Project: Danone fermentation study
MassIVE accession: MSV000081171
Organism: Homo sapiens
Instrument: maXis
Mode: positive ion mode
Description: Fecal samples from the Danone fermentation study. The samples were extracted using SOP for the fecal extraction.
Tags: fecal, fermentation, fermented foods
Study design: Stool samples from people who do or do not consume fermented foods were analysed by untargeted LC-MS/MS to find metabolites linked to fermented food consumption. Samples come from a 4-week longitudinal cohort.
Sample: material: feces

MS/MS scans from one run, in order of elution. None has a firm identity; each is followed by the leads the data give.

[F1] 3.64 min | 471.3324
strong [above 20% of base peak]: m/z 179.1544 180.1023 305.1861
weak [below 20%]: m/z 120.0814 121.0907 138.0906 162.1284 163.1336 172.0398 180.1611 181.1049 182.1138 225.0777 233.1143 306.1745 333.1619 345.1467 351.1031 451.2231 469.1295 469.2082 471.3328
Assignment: Best ion formula, uncertain: C27H43N4O3+.
Peak assignments: 471.3328 C27H43N4O3+ (precursor); 305.1861 C17H25N2O3+ (C10H18N2 lost); 180.1023 C10H14NO2+; 179.1544 C11H19N2+; 162.1284 C11H16N+; 120.0814 C8H10N+

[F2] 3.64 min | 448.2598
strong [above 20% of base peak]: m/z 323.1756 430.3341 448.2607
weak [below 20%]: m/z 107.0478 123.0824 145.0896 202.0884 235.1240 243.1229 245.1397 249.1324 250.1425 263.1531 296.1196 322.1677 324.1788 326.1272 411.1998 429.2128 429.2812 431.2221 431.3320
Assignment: Best ion formula, uncertain: C27H34N3O3+.
Peak assignments: 448.2607 C27H34N3O3+ (precursor); 323.1756 C20H23N2O2+ (C7H11NO lost); 322.1677 C20H22N2O2+•; 263.1531 C18H19N2+ (C9H15NO3 lost); 250.1425 C14H20NO3+ (C13H14N2 lost); 245.1397 C15H19NO2+•

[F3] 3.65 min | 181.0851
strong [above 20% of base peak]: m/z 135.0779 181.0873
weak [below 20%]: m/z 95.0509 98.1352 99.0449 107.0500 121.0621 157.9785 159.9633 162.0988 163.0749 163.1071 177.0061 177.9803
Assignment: Mass differences fit H2O to 163.0749.

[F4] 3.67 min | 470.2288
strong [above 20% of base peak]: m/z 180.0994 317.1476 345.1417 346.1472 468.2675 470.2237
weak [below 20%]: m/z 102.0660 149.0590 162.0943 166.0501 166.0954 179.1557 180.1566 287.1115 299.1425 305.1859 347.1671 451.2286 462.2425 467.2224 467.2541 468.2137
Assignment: Fragments with one fitting formula: 102.0660 C3H8N3O+.

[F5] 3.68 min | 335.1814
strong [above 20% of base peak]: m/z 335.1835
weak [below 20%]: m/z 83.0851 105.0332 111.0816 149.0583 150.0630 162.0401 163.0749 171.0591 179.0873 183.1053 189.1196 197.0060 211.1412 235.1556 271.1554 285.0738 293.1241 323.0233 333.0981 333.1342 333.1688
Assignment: Fragments with one fitting formula: 83.0851 C6H11+.

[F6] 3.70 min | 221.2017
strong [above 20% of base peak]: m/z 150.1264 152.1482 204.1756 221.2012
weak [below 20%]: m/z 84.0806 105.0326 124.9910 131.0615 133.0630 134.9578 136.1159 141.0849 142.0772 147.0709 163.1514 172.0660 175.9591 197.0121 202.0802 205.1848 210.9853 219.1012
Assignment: The ion is C14H25N2+. A better scan would help confirm this.

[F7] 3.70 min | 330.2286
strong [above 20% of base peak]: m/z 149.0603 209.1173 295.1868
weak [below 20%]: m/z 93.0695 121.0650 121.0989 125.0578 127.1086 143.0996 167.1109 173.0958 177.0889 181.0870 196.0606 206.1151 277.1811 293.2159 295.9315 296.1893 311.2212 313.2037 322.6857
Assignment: Best ion formula, uncertain: C17H32NO5+. A better scan would help confirm this.

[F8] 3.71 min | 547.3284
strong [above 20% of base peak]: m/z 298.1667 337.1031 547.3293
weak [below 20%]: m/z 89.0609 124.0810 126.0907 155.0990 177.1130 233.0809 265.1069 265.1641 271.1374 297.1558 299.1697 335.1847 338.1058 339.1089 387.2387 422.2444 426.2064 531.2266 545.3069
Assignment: Best ion formula, uncertain: C32H43N4O4+. A better scan would help confirm this.
